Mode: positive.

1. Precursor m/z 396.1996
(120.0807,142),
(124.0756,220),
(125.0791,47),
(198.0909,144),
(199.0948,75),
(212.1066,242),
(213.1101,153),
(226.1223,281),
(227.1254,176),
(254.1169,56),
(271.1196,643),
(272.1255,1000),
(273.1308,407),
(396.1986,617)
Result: Tentative composition C23H27N2O4+. What was isolated is the M+1 isotope of that ion. Retention 5.6 min.

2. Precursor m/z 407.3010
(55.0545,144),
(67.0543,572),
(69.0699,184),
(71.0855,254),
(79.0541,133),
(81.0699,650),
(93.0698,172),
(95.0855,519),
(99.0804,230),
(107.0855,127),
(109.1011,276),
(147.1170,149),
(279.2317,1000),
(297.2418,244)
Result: Ion C21H43O7+, likely [M+H]+ of C21H42O7; structure open. Retention 5.7 min.

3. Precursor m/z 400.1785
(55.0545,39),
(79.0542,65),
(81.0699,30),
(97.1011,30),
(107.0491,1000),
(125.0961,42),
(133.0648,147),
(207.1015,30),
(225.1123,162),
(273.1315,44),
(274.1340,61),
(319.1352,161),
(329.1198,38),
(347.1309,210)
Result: Small ions: 107.0491 C7H7O+, 79.0542 C6H7+. Candidate ion formulas, none certain: C19H30NO6S+ (95% of fragment height). The first would be C19H29NO6S as [M+H]+. Retention 5.7 min.

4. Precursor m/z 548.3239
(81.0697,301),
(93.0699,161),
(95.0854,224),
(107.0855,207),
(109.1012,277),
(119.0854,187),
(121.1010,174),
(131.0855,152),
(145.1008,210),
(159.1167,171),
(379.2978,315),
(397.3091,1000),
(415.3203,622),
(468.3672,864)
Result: Mass differences fit SO3 to 468.3672. Composition C27H50NO8S+; not identified further. A better scan would help confirm this. Retention 5.7 min.

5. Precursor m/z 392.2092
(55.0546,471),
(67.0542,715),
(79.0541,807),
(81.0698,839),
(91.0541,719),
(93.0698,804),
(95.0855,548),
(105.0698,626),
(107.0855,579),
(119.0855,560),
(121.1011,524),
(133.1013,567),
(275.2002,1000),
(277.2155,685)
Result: Ion C18H34NO6S+, likely [M+NH4]+ of C18H30O6S; structure open. Retention 5.7 min.

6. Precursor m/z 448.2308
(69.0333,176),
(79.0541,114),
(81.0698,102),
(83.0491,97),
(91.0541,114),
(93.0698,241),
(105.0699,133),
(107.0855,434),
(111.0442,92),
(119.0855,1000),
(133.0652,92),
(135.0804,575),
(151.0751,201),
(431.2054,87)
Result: Tentative composition C24H34NO7+. A better scan would help confirm this. Retention 5.7 min.

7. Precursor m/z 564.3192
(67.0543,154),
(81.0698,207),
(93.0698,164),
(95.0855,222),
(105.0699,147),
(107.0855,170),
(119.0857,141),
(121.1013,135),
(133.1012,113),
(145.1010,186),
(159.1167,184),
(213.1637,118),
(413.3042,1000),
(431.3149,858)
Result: Ion C27H50NO9S+, likely [M+NH4]+ of C27H46O9S; structure open. Retention 5.8 min.

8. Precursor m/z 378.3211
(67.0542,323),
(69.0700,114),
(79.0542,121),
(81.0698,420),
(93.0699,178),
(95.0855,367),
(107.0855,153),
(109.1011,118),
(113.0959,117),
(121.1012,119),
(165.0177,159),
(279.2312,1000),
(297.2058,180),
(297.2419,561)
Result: Ion C20H44NO5+, likely [M+NH4]+ of C20H40O5; structure open. Retention 5.8 min.

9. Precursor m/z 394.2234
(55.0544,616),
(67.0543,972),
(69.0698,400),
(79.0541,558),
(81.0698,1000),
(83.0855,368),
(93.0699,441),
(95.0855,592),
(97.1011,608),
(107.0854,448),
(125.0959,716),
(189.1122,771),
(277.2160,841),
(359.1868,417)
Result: Mass differences fit H2O + NH3 to 359.1868. Small ions: 125.0959 C8H13O+, 81.0698 C6H9+, 67.0543 C5H7+. Candidate ion formulas, none certain: C21H32NO6+ (92% of fragment height). Retention 5.9 min.

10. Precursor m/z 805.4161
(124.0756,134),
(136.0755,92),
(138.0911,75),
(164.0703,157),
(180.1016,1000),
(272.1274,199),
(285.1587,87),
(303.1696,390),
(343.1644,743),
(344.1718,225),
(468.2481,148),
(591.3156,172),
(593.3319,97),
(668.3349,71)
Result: Small ions: 138.0911 C8H12NO+, 136.0755 C8H10NO+, 124.0756 C7H10NO+. Retention 5.9 min.

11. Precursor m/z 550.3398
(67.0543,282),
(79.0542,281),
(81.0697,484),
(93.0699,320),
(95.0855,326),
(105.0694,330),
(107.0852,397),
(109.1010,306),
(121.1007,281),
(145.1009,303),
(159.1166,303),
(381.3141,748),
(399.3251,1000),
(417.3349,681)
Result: Composition C27H52NO8S+; not identified further. Retention 5.9 min.

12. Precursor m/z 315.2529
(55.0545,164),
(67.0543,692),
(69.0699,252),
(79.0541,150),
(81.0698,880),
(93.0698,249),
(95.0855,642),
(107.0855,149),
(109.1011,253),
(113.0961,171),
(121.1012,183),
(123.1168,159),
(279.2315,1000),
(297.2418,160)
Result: Mass differences fit H2O to 297.2418, 2 H2O to 279.2315. Ion C18H35O4+, likely [M+H]+ of C18H34O4; structure open. Retention 5.9 min.

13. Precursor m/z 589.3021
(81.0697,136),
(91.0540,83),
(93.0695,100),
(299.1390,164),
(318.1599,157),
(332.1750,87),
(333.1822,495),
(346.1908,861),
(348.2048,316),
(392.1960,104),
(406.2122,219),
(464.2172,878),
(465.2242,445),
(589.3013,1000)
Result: Ion C33H41N4O6+, likely [M+H]+ of C33H40N4O6; structure open. Class: Tetrapyrroles and derivatives. Retention 5.9 min.
Ranked candidates for C33H40N4O6 [M+H]+: CC=C1C(=CC2=NC(=Cc3[nH]c(CC4NC(=O)C(CC)=C4C)c(C)c3CCC(=O)O)C(CCC(=O)O)=C2C)NC(=O)C1C (in silico) 0.10; something else 0.90

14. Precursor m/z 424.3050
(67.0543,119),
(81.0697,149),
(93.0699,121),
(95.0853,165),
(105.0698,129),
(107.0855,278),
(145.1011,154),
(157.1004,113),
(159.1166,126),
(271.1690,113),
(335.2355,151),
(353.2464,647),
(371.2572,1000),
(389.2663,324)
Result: Tentatively 3-Dehydrocholic acid, CC(CCC(=O)O)C1CCC2C3C(O)CC4CC(=O)CCC4(C)C3CC(O)C12C or a related isomer (C24H38O5, [M+NH4]+). Class: Steroids and steroid derivatives. Retention 5.9 min.
Ranked candidates for C24H38O5 [M+NH4]+: 3-Dehydrocholic acid, CC(CCC(=O)O)C1CCC2C3C(O)CC4CC(=O)CCC4(C)C3CC(O)C12C 0.46; CC(CCC(=O)O)C1CCC2C3CCC4CC(O)CC(=O)C4(C)C3CC(O)C12C 0.05; CC(CCC(=O)O)C1CC(O)C2=C3CCC4CC(O)CCC4(C)C3CC(O)C21C 0.05; something else 0.44

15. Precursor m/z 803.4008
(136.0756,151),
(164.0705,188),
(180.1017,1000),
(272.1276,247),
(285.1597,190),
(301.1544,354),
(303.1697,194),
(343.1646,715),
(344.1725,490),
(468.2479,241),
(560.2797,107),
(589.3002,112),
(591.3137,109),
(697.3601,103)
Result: Small ions: 136.0756 C8H10NO+. Often a marker: 136.0756 (tyrosine immonium); isomers are possible. Retention 6.0 min.

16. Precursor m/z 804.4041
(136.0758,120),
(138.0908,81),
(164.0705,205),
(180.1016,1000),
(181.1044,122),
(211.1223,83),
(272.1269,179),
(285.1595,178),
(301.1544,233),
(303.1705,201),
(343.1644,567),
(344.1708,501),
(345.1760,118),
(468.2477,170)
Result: Small ions: 136.0758 C8H10NO+. Retention 6.0 min.

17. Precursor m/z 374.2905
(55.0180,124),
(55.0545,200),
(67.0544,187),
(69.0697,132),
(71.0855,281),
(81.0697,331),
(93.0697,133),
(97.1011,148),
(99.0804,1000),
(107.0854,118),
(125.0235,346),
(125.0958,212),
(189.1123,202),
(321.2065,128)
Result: Tentative composition C20H40NO5+. Retention 6.0 min.

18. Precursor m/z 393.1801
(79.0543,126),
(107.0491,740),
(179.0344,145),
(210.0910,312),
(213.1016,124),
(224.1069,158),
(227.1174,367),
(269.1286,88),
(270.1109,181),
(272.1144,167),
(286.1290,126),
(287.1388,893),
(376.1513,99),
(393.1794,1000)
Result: Tentative composition C23H25N2O4+. A better scan would help confirm this. Retention 6.0 min.

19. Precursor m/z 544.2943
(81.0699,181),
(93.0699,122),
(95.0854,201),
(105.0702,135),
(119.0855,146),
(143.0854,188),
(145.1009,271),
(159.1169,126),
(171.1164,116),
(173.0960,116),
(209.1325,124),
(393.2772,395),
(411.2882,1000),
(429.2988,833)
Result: Ion C27H46NO8S+, likely [M+NH4]+ of C27H42O8S; structure open. Class: Steroids and steroid derivatives. Retention 6.1 min.

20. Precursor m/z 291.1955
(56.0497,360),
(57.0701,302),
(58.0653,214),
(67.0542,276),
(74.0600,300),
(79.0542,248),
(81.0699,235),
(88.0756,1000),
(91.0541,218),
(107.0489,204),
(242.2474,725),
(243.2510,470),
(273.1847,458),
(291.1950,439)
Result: Mass differences fit H2O to 273.1847. Tentative composition C18H27O3+. Retention 6.1 min.

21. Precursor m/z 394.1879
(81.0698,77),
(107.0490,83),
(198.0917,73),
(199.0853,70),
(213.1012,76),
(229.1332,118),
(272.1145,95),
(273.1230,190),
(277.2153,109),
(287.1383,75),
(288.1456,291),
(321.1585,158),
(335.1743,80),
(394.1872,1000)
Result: Likely metal adduct ion. Retention 6.1 min.

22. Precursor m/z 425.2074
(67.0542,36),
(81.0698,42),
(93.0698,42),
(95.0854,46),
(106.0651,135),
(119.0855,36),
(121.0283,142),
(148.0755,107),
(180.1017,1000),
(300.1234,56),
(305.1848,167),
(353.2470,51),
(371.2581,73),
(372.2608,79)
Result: Tentative composition C24H29N2O5+. Retention 6.1 min.

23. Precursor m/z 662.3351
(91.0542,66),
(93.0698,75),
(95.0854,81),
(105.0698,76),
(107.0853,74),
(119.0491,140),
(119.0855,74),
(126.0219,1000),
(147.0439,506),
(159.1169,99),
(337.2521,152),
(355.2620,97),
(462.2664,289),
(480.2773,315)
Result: Ion C35H52NO9S+, likely [M+H]+ of C35H51NO9S; structure open. Class: Steroids and steroid derivatives. Retention 6.1 min.

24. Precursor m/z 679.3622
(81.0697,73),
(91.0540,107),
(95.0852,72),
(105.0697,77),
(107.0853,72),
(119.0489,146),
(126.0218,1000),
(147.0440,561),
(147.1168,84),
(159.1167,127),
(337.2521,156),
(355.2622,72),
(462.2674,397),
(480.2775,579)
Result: Ion C35H55N2O9S+, likely [M+NH4]+ of C35H51NO9S; structure open. Retention 6.1 min.
Ranked candidates for C35H51NO9S [M+NH4]+: CC(CCC(=O)NCCS(=O)(=O)O)C1CCC2C3C(O)C(O)C4CC(OC(=O)C=Cc5ccc(O)cc5)CCC4(C)C3CCC12C (in silico) 0.11; something else 0.89

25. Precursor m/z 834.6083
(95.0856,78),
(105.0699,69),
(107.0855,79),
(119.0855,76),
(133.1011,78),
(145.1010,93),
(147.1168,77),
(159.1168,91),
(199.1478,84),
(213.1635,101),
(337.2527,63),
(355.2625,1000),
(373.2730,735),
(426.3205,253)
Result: [2M+NH4]+ of C24H40O5; best candidate, uncertain: cholic acid, CC(CCC(=O)O)C1CCC2C3C(O)CC4CC(O)CCC4(C)C3CC(O)C12C. This ion alone may not settle the call. Retention 6.2 min.

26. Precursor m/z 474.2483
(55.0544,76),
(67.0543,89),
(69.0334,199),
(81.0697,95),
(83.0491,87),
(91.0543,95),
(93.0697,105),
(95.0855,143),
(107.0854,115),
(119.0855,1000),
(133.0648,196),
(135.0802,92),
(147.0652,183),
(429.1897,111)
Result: Mass differences fit C2H7N to 429.1897. Tentative composition C26H36NO7+. A better scan would help confirm this. Retention 6.2 min.

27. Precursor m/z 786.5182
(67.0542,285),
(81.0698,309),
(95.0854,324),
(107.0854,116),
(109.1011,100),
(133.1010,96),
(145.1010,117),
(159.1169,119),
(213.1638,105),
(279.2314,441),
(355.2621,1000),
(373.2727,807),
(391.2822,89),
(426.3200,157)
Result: Small ions: 95.0854 C7H11+, 81.0698 C6H9+, 67.0542 C5H7+. Retention 6.2 min.

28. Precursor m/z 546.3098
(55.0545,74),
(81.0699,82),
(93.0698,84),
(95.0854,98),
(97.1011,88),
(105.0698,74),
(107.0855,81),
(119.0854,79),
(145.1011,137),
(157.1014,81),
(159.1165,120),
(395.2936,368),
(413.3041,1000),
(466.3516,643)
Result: Mass differences fit SO3 to 466.3516. Composition C27H48NO8S+; not identified further. Retention 6.4 min.

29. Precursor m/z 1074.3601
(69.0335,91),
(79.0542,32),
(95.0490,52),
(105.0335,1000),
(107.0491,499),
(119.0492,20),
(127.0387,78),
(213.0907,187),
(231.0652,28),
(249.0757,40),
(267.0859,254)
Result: Small ions: 127.0387 C6H7O3+, 107.0491 C7H7O+, 69.0335 C4H5O+. Retention 6.4 min.

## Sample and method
Organism or sample type: Mus musculus
MS platform: Q Exactive
Study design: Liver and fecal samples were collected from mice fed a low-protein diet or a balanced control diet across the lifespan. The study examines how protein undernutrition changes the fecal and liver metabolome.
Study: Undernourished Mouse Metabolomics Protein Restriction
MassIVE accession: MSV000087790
